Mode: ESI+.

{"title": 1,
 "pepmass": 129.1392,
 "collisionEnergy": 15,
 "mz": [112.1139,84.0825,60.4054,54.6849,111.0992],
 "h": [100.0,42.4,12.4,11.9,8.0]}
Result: Best ion formula, uncertain: C7H17N2+. Retention 511 s.

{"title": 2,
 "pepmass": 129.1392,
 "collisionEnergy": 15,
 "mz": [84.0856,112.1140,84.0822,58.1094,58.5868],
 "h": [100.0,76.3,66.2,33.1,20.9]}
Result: C7H17N2+; most likely C7H16N2 as [M+H]+. No structure assigned. Some main peaks are unassigned, so the spectrum may be mixed. Retention 498 s.

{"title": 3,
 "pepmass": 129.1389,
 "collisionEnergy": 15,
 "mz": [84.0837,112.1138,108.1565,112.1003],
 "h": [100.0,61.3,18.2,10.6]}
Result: Best ion formula, uncertain: C7H17N2+. Some main peaks are unassigned, so the spectrum may be mixed. Retention 476 s.

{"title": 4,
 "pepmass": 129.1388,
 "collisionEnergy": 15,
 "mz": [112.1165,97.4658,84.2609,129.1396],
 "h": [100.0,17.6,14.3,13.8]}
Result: The ion is C7H17N2+. This scan alone may not settle the call. Some main peaks are unassigned, so the spectrum may be mixed. Retention 469 s.

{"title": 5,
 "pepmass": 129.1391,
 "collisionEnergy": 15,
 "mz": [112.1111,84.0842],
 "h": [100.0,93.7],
 "ion": ["C7H14N+ loss of NH3",""]}
Result: C7H17N2+; most likely C7H16N2 as [M+H]+. No structure assigned. Retention 503 s.

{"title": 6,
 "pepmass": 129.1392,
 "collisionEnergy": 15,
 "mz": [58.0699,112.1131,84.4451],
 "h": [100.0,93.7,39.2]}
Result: The ion is C7H17N2+. This scan alone may not settle the call. Some main peaks are unassigned, so the spectrum may be mixed. Retention 499 s.

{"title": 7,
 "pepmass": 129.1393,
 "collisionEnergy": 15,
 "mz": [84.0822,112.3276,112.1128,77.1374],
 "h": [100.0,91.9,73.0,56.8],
 "ion": ["C5H10N+ loss of C2H7N","","C7H14N+ loss of NH3",""]}
Result: C7H17N2+; most likely C7H16N2 as [M+H]+. No structure assigned. Retention 491 s.

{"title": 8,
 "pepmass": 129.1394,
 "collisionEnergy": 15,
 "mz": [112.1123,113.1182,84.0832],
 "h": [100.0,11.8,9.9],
 "ion": ["C7H14N+ loss of NH3","",""]}
Result: C7H17N2+; most likely C7H16N2 as [M+H]+. No structure assigned. Retention 529 s.

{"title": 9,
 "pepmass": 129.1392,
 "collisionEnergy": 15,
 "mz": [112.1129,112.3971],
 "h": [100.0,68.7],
 "ion": ["C7H14N+ loss of NH3",""]}
Result: C7H17N2+; most likely C7H16N2 as [M+H]+. No structure assigned. This scan alone may not settle the call. Retention 512 s.
Candidates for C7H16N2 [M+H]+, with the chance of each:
- (1-methylpiperidin-4-yl)methanamine, CN1CCC(CN)CC1: 0.22
- (1-ethylpyrrolidin-2-yl)methanamine, CCN1CCCC1CN: 0.03
- 2-piperidin-1-ylethanamine, NCCN1CCCCC1: 0.03
- other: 0.72

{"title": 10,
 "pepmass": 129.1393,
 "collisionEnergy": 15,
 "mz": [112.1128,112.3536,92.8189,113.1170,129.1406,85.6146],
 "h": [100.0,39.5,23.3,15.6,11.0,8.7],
 "ion": ["C7H14N+ loss of NH3","","","","",""]}
Result: C7H17N2+; most likely C7H16N2 as [M+H]+. No structure assigned. This scan alone may not settle the call. Retention 500 s.

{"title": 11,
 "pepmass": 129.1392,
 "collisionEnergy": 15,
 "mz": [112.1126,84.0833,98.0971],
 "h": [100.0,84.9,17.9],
 "ion": ["C7H14N+ loss of NH3","","C6H12N+ loss of CH5N"]}
Result: C7H17N2+; most likely C7H16N2 as [M+H]+. No structure assigned. Retention 482 s.
Candidates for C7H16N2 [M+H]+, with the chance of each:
- 1-Methylpyrrolidine-2-ethylamine, CN1CCCC1CCN: 0.30
- (1-ethylpyrrolidin-2-yl)methanamine, CCN1CCCC1CN: 0.10
- 2-(3-methylpyrrolidin-2-yl)ethanamine, CC1CCNC1CCN: 0.03
- other: 0.57

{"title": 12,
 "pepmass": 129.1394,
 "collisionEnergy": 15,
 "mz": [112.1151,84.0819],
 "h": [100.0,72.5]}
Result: C7H17N2+; most likely C7H16N2 as [M+H]+. No structure assigned. Retention 531 s.

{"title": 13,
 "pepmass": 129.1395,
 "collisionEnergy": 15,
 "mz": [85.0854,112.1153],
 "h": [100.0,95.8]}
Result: Best ion formula, uncertain: C7H17N2+. This scan alone may not settle the call. Some main peaks are unassigned, so the spectrum may be mixed. Retention 494 s.

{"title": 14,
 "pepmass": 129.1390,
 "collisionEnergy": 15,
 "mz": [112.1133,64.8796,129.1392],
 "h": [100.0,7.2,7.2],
 "ion": ["C7H14N+ loss of NH3","","C7H17N2+ precursor"]}
Result: C7H17N2+; most likely C7H16N2 as [M+H]+. No structure assigned. This scan alone may not settle the call. Retention 510 s.
Candidates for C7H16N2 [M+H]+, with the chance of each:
- (1-methylpiperidin-4-yl)methanamine, CN1CCC(CN)CC1: 0.22
- (1-ethylpyrrolidin-2-yl)methanamine, CCN1CCCC1CN: 0.03
- 2-piperidin-1-ylethanamine, NCCN1CCCCC1: 0.03
- other: 0.72

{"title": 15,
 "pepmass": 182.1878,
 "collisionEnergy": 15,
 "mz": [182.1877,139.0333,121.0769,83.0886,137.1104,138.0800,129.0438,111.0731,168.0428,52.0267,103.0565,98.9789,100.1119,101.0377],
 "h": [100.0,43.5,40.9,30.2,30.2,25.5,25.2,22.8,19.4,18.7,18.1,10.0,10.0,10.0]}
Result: The ion is C12H24N+. This scan alone may not settle the call. Some main peaks are unassigned, so the spectrum may be mixed. Retention 474 s.

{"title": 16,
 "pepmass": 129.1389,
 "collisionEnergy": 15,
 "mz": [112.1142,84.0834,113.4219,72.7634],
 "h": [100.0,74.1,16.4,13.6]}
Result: The ion is C7H17N2+. This scan alone may not settle the call. Some main peaks are unassigned, so the spectrum may be mixed. Retention 477 s.

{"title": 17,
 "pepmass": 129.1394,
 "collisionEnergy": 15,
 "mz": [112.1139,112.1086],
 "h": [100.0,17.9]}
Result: The ion is C7H17N2+. This scan alone may not settle the call. Retention 532 s.

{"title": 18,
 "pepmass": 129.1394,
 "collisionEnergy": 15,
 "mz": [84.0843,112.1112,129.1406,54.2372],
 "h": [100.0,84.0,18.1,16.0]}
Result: C7H17N2+; most likely C7H16N2 as [M+H]+. No structure assigned. Some main peaks are unassigned, so the spectrum may be mixed. Retention 520 s.

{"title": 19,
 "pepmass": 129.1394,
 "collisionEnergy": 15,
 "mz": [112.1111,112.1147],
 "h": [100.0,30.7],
 "ion": ["C7H14N+ loss of NH3",""]}
Result: Best ion formula, uncertain: C7H17N2+. Retention 490 s.

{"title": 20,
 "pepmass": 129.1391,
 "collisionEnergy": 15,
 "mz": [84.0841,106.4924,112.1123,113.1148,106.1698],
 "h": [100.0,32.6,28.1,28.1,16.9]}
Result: The ion is C7H17N2+. This scan alone may not settle the call. Some main peaks are unassigned, so the spectrum may be mixed. Retention 502 s.

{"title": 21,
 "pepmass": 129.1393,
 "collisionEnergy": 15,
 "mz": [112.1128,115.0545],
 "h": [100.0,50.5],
 "ion": ["C7H14N+ loss of NH3",""]}
Result: The ion is C7H17N2+. This scan alone may not settle the call. Retention 527 s.
Candidates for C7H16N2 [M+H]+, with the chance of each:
- 1-Methylpyrrolidine-2-ethylamine, CN1CCCC1CCN: 0.16
- (1-ethylpyrrolidin-2-yl)methanamine, CCN1CCCC1CN: 0.09
- other: 0.75

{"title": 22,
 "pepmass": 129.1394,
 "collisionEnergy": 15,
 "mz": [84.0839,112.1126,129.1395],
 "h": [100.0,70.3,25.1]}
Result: C7H17N2+; most likely C7H16N2 as [M+H]+. No structure assigned. Some main peaks are unassigned, so the spectrum may be mixed. Retention 468 s.

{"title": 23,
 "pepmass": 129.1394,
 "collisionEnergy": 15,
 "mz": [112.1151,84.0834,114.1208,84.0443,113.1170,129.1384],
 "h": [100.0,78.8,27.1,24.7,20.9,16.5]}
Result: The ion is C7H17N2+. This scan alone may not settle the call. Some main peaks are unassigned, so the spectrum may be mixed. Retention 519 s.

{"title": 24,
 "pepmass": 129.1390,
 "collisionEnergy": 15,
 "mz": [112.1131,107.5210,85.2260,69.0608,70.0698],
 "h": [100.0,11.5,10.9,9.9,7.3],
 "ion": ["C7H14N+ loss of NH3","","","",""]}
Result: C7H17N2+; most likely C7H16N2 as [M+H]+. No structure assigned. Retention 510 s.
Candidates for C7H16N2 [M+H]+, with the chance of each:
- (1-methylpiperidin-4-yl)methanamine, CN1CCC(CN)CC1: 0.28
- (1-ethylpyrrolidin-2-yl)methanamine, CCN1CCCC1CN: 0.04
- 2-piperidin-1-ylethanamine, NCCN1CCCCC1: 0.03
- other: 0.65

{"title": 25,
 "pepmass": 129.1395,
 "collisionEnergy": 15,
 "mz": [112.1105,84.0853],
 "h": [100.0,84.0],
 "ion": ["C7H14N+ loss of NH3",""]}
Result: C7H17N2+; most likely C7H16N2 as [M+H]+. No structure assigned. Retention 486 s.

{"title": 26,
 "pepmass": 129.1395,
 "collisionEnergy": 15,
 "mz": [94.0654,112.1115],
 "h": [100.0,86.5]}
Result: The ion is C7H17N2+. This scan alone may not settle the call. Some main peaks are unassigned, so the spectrum may be mixed. Retention 486 s.

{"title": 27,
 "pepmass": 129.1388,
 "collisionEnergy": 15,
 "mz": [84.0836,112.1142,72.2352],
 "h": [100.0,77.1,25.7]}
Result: The ion is C7H17N2+. This scan alone may not settle the call. Some main peaks are unassigned, so the spectrum may be mixed. Retention 470 s.

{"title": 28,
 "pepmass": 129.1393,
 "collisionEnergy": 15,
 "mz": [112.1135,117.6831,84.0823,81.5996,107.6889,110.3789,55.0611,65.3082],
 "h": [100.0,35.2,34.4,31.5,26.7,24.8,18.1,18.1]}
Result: Best ion formula, uncertain: C7H17N2+. Some main peaks are unassigned, so the spectrum may be mixed. Retention 523 s.

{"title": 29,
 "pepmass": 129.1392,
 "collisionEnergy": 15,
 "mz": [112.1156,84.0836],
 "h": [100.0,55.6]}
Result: The ion is C7H17N2+. This scan alone may not settle the call. Retention 488 s.

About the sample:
Acquired on: Waters SYNAPT G2-S
